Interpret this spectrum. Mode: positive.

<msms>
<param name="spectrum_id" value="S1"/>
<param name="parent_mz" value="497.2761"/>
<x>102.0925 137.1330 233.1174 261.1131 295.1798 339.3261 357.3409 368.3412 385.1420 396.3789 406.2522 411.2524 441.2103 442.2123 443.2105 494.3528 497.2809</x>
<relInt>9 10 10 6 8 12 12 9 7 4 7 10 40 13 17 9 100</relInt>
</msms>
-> Ion formula C28H43NaO4P+; adduct and structure open. Another ion of the same compound would help confirm this. It comes off at 6.2 min.

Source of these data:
Sample origin: Pseudomonas aeruginosa
MS platform: microTOF LC
Study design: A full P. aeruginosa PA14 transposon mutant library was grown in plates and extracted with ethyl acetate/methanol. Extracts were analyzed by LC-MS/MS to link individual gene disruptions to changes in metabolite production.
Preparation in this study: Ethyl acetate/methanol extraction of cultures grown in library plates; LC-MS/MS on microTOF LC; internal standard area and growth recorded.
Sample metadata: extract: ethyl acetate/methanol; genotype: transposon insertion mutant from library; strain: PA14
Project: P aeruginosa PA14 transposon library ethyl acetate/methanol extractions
Keywords: proteomics
